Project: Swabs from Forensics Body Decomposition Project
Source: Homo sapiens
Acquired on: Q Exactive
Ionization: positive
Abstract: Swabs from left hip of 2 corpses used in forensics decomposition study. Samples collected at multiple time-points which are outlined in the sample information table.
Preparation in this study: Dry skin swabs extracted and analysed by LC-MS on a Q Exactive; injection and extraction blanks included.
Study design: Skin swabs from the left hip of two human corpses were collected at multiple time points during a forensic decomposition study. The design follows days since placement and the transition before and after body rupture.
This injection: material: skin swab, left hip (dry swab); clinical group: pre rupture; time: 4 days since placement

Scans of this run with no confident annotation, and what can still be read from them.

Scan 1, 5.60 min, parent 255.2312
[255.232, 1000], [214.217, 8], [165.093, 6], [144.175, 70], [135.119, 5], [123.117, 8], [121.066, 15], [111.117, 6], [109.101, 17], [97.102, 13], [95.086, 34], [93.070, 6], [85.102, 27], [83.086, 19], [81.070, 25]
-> Tentative composition C16H31O2+.
Candidates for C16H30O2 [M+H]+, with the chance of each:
  11Z-Tetradecenyl acetate, CCC=CCCCCCCCCCCOC(C)=O: 17%
  7-Dodecenyl butyrate, CCCCC=CCCCCCCOC(=O)CCC: 7%
  7Z-Tetradecenyl acetate, CCCCCCC=CCCCCCCOC(C)=O: 6%
  5-hexadecanolide, CCCCCCCCCCCC1CCCC(=O)O1: 5%
  [(E)-tetradec-4-enyl] acetate, CCCCCCCCCC=CCCCOC(C)=O: 4%
  something else: 61%
Fragment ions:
  m/z 255.232 C16H31O2+ precursor
  m/z 123.117 C9H15+
  m/z 111.117 C8H15+
  m/z 109.101 C8H13+
  m/z 97.102 C7H13+
  m/z 95.086 C7H11+
  m/z 93.070 C7H9+
  m/z 85.102 C6H13+
  m/z 83.086 C6H11+
  m/z 81.070 C6H9+

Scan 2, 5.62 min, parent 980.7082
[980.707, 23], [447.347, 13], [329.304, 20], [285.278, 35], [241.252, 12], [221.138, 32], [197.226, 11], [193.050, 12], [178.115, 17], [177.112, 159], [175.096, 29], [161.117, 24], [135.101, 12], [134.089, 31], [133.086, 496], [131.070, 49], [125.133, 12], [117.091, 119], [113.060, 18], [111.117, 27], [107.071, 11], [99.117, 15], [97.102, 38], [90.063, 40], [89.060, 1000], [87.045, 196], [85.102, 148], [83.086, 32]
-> [M+NH4]+ of C48H98O18; a weak lead is CCCCCCCCCCCCCCOCCOCCOCCOCCOCCOCCOCCOCCOCCOCCOCCOCCOCCOCCOCCOCCOCCO or something close to it.
Candidates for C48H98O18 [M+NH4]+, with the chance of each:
  CCCCCCCCCCCCCCOCCOCCOCCOCCOCCOCCOCCOCCOCCOCCOCCOCCOCCOCCOCCOCCOCCO: 30%
  something else: 70%
Fragment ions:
  m/z 980.707 C48H102NO18+ precursor
  m/z 131.070 C6H11O3+
  m/z 117.091 C6H13O2+
  m/z 89.060 C4H9O2+
  m/z 87.045 C4H7O2+
  m/z 85.102 C6H13+

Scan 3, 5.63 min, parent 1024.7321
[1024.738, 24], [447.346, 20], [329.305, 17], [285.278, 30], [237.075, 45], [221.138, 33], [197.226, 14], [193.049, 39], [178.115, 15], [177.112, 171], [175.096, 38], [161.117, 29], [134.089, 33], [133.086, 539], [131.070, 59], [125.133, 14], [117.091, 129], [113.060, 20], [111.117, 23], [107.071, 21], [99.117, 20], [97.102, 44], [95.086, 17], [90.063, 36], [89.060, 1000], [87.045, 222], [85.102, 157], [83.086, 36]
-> [M+NH4]+ of C50H102O19; a weak lead is CCCCCCCCCCCCCCOCCOCCOCCOCCOCCOCCOCCOCCOCCOCCOCCOCCOCCOCCOCCOCCOCCOCCO or something close to it.
Candidates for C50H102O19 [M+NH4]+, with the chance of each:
  CCCCCCCCCCCCCCOCCOCCOCCOCCOCCOCCOCCOCCOCCOCCOCCOCCOCCOCCOCCOCCOCCOCCO: 33%
  something else: 67%
Fragment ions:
  m/z 1024.738 C50H106NO19+ precursor
  m/z 237.075 C12H13O5+
  m/z 131.070 C6H11O3+
  m/z 117.091 C6H13O2+
  m/z 97.102 C7H13+
  m/z 89.060 C4H9O2+
  m/z 87.045 C4H7O2+
  m/z 85.102 C6H13+

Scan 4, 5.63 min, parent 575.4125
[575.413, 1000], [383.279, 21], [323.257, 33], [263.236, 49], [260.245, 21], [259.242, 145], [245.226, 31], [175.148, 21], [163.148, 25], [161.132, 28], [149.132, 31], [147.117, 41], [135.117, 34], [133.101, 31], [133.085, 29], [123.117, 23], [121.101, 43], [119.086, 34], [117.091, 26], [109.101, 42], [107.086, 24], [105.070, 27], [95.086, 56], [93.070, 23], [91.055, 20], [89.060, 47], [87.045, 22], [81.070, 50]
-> Likely formula C29H60O9 ([M+Na]+, ion C29H60NaO9+). This ion alone may not settle the call.
Fragment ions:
  m/z 575.413 C29H60NaO9+ precursor
  m/z 383.279 C20H40NaO5+
  m/z 323.257 C18H36NaO3+
  m/z 259.242 C19H31+
  m/z 245.226 C18H29+
  m/z 175.148 C13H19+
  m/z 163.148 C12H19+
  m/z 161.132 C12H17+
  m/z 149.132 C11H17+
  m/z 147.117 C11H15+
  m/z 135.117 C10H15+
  m/z 123.117 C9H15+
  m/z 121.101 C9H13+
  m/z 119.086 C9H11+
  m/z 117.091 C6H13O2+
  m/z 109.101 C8H13+
  m/z 107.086 C8H11+
  m/z 105.070 C8H9+
  m/z 95.086 C7H11+
  m/z 93.070 C7H9+
  m/z 91.055 C7H7+
  m/z 89.060 C4H9O2+
  m/z 87.045 C4H7O2+
  m/z 81.070 C6H9+

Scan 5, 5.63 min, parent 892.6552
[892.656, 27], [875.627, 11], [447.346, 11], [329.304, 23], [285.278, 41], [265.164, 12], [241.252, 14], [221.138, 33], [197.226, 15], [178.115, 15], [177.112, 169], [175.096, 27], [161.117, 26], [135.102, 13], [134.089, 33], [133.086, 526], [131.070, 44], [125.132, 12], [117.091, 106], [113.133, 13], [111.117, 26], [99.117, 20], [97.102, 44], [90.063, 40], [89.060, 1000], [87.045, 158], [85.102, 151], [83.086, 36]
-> [M+NH4]+ of C44H90O16; a weak lead is CCCCCCCCCCCCCCOCCOCCOCCOCCOCCOCCOCCOCCOCCOCCOCCOCCOCCOCCOCCO or something close to it.
Candidates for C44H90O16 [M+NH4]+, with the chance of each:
  CCCCCCCCCCCCCCOCCOCCOCCOCCOCCOCCOCCOCCOCCOCCOCCOCCOCCOCCOCCO: 33%
  something else: 67%
Fragment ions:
  m/z 892.656 C44H94NO16+ precursor
  m/z 285.278 C18H37O2+
  m/z 131.070 C6H11O3+
  m/z 117.091 C6H13O2+
  m/z 97.102 C7H13+
  m/z 89.060 C4H9O2+
  m/z 87.045 C4H7O2+
  m/z 85.102 C6H13+

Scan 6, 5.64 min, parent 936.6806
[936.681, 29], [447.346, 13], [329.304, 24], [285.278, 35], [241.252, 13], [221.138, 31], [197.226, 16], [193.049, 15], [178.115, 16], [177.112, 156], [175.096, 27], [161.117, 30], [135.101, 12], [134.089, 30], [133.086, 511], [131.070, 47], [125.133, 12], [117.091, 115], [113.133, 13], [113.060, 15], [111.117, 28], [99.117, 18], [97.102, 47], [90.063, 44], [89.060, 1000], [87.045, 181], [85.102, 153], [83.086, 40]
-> [M+NH4]+ of C46H94O17; a weak lead is CCCCCCCCCCCCCCOCCOCCOCCOCCOCCOCCOCCOCCOCCOCCOCCOCCOCCOCCOCCOCCO or something close to it. Class: Organooxygen compounds.
Candidates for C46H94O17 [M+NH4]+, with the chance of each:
  CCCCCCCCCCCCCCOCCOCCOCCOCCOCCOCCOCCOCCOCCOCCOCCOCCOCCOCCOCCOCCO: 41%
  something else: 59%
Fragment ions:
  m/z 936.681 C46H98NO17+ precursor
  m/z 131.070 C6H11O3+
  m/z 117.091 C6H13O2+
  m/z 97.102 C7H13+
  m/z 89.060 C4H9O2+
  m/z 87.045 C4H7O2+
  m/z 85.102 C6H13+
  m/z 83.086 C6H11+

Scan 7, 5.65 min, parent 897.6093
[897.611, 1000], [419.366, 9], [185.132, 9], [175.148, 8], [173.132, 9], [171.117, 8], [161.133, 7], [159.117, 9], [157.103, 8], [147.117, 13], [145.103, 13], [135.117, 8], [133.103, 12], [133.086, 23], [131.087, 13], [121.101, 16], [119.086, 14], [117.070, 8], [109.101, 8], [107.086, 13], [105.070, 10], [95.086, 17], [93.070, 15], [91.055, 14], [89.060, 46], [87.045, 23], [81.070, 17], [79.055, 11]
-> [M+Na]+ of C44H90O16; a weak lead is CCCCCCCCCCCCCCOCCOCCOCCOCCOCCOCCOCCOCCOCCOCCOCCOCCOCCOCCOCCO or something close to it. This ion alone may not settle the call.
Fragment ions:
  m/z 897.611 C44H90NaO16+ precursor
  m/z 185.132 C14H17+
  m/z 175.148 C13H19+
  m/z 173.132 C13H17+
  m/z 171.117 C13H15+
  m/z 161.133 C12H17+
  m/z 159.117 C12H15+
  m/z 147.117 C11H15+
  m/z 135.117 C10H15+
  m/z 121.101 C9H13+
  m/z 119.086 C9H11+
  m/z 117.070 C9H9+
  m/z 109.101 C8H13+
  m/z 107.086 C8H11+
  m/z 105.070 C8H9+
  m/z 95.086 C7H11+
  m/z 93.070 C7H9+
  m/z 91.055 C7H7+
  m/z 89.060 C4H9O2+
  m/z 87.045 C4H7O2+
  m/z 81.070 C6H9+
  m/z 79.055 C6H7+

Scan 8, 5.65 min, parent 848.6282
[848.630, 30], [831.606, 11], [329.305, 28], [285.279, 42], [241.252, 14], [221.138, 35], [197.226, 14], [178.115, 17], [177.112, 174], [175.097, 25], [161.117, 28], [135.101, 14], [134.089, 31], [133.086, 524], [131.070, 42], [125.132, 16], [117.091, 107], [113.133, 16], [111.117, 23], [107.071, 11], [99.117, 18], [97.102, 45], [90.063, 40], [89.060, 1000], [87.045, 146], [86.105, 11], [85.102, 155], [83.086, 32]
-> Likely formula C42H86O15 ([M+NH4]+, ion C42H90NO15+).
Candidates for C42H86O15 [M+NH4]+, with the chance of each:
  CCCCCCCCCCCCCCOCCOCCOCCOCCOCCOCCOCCOCCOCCOCCOCCOCCOCCOCCO: 47%
  something else: 53%
Fragment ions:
  m/z 848.630 C42H90NO15+ precursor
  m/z 285.279 C18H37O2+
  m/z 131.070 C6H11O3+
  m/z 117.091 C6H13O2+
  m/z 97.102 C7H13+
  m/z 89.060 C4H9O2+
  m/z 87.045 C4H7O2+
  m/z 85.102 C6H13+
